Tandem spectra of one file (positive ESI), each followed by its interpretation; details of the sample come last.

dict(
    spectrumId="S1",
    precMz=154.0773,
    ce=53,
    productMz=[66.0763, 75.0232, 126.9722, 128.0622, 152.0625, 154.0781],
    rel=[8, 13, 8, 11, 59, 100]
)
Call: Ranked ion formulas (unconfirmed): C7H9FN3+ (score 0.20, explains 72%). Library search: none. tR 129 s.

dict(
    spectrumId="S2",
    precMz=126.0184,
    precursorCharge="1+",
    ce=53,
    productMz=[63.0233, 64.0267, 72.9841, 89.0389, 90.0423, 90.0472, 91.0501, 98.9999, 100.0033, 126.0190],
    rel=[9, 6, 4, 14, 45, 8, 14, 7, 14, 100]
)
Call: Composition C7H6Cl+; not identified further. The selected precursor is its M+1 isotope peak. tR 132 s.

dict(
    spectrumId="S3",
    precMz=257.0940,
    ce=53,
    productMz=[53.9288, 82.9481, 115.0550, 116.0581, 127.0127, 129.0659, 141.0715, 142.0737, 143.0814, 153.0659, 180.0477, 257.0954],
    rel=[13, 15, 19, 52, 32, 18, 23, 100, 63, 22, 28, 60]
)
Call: Formula: undetermined. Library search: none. tR 132 s.

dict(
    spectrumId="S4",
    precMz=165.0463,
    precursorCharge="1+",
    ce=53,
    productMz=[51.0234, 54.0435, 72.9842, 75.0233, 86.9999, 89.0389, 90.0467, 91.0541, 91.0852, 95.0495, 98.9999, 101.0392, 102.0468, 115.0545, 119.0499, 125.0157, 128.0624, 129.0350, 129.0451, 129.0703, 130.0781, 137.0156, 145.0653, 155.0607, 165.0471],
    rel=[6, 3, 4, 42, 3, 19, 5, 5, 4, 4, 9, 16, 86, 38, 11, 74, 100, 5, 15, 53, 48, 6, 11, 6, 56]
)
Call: Composition C10H10Cl+; not identified further. Estimated probability 0.95. The spectrum may be mixed. tR 135 s.
Fragment ions: m/z 51.0234 C4H3+; m/z 89.0389 C7H5+; m/z 91.0541 C7H7+; m/z 98.9999 C5H4Cl+; m/z 101.0392 C8H5+; m/z 102.0468 C8H6+•; m/z 115.0545 C9H7+; m/z 125.0157 C7H6Cl+; m/z 129.0703 C10H9+; m/z 130.0781 C10H10+•; m/z 137.0156 C8H6Cl+; m/z 165.0471 C10H10Cl+ (precursor)
Ranked candidates for C10H11ClO [M+H-H2O]+: 1-(4-chlorophenyl)cyclobutan-1-ol, OC1(c2ccc(Cl)cc2)CCC1 (0.15); 1-(2-chlorophenyl)cyclobutan-1-ol, OC1(c2ccccc2Cl)CCC1 (0.05); something else (0.80)

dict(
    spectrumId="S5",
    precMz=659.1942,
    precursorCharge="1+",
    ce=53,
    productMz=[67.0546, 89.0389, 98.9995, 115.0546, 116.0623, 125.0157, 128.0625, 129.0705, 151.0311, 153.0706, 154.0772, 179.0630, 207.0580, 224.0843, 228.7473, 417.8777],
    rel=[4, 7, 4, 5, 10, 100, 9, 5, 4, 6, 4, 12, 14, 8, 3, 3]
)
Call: Ranked ion formulas (unconfirmed): C25H40O18P+ (score 0.40, explains 85%); C26H40ClO17+ (score 0.15, explains 85%). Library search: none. tR 135 s.

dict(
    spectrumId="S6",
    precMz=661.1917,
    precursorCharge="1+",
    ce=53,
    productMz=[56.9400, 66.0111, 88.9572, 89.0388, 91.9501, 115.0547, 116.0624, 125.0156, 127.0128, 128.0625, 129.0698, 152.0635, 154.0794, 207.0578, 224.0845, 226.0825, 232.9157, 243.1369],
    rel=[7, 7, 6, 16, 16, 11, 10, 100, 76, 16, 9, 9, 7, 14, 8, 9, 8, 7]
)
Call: Formula: undetermined. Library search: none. tR 136 s.

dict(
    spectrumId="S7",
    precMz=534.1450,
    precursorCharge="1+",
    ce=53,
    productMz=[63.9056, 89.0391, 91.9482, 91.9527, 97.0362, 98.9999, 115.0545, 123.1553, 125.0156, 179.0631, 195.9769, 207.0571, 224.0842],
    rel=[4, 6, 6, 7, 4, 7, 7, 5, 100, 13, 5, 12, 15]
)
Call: Ranked ion formulas (unconfirmed): C25H29ClN3O6S+ (score 0.14, explains 79%). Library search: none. tR 136 s.

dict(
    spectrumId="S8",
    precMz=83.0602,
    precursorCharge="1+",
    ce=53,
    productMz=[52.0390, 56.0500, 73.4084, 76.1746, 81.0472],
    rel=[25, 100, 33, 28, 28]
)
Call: Ion C4H7N2+, likely [M+H]+ of C4H6N2; structure open. tR 138 s.

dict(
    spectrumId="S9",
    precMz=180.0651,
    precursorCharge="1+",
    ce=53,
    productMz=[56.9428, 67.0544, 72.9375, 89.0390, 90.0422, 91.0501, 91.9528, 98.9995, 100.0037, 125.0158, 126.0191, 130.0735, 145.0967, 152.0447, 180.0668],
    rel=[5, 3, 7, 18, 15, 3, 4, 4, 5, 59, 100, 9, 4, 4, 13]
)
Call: Composition C11H12Cl+; not identified further. The selected precursor is its M+1 isotope peak. tR 138 s.

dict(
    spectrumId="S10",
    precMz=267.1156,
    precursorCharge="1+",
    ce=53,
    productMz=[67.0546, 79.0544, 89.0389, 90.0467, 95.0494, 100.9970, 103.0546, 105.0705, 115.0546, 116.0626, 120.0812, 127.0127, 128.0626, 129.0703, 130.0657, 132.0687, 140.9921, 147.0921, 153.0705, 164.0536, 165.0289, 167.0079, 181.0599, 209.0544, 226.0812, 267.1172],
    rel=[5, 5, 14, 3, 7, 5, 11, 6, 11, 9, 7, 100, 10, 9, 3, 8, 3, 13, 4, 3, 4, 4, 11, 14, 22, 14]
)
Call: Formula: undetermined. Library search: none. tR 138 s.

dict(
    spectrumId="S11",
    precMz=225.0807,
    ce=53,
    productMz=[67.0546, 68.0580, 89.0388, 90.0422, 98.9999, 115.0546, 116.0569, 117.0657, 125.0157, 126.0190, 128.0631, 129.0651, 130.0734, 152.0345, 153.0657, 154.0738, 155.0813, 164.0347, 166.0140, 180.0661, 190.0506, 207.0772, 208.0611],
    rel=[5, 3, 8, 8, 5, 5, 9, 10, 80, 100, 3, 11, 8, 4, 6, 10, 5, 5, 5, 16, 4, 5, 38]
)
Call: Formula: undetermined. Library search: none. The spectrum may be mixed. tR 138 s.

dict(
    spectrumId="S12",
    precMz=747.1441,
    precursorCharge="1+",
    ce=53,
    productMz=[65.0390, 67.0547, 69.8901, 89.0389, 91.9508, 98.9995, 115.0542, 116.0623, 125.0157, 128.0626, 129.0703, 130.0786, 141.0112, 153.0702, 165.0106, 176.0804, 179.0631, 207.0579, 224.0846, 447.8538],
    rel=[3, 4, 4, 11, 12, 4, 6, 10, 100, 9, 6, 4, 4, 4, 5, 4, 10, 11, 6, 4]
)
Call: Formula: undetermined. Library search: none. tR 138 s.

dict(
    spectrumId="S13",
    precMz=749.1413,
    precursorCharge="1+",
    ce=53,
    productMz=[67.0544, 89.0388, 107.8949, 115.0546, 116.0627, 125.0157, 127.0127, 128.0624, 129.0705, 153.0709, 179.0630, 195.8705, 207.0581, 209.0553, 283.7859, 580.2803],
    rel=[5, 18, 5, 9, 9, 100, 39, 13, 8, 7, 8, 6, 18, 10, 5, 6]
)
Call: Formula: undetermined. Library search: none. tR 139 s.

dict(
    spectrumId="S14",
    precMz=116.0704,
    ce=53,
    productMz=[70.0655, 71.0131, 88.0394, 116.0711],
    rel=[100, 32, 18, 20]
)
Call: Ion C5H10NO2+, likely [M+H]+ of C5H9NO2; structure open. Class: Carboxylic acids and derivatives. Estimated probability 0.88. tR 139 s.
Fragment ions: m/z 70.0655 C4H8N+; m/z 71.0131 C3H3O2+; m/z 88.0394 C3H6NO2+; m/z 116.0711 C5H10NO2+ (precursor)
Ranked candidates for C5H9NO2 [M+H]+: Proline, O=C(O)C1CCCN1 (0.41); something else (0.59)

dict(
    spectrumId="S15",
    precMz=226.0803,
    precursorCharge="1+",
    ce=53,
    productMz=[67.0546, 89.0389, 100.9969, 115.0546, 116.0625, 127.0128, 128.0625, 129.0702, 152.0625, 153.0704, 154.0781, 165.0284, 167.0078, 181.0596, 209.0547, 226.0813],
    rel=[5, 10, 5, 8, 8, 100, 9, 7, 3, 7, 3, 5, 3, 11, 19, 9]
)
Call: Composition C12H15ClNO+; not identified further. The selected precursor is its M+2 isotope peak. tR 141 s.

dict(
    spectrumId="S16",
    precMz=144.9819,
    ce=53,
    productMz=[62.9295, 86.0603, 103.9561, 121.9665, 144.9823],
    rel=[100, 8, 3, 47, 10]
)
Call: Reads as inorganic or metal-containing ion. Estimated probability 0.80. tR 142 s.

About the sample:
Sample origin: Rattus norvegicus
Acquired on: Thermo Q Exactive Orbitrap
Preparation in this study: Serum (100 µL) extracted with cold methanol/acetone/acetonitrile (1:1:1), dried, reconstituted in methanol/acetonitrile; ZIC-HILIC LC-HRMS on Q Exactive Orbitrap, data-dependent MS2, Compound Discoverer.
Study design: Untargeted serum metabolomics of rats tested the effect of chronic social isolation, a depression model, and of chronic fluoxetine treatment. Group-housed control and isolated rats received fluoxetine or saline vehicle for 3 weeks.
Run details: time: 3 weeks treatment; material: serum; treatment: vehicle (saline); health: chronic social isolation (depression model)
Title: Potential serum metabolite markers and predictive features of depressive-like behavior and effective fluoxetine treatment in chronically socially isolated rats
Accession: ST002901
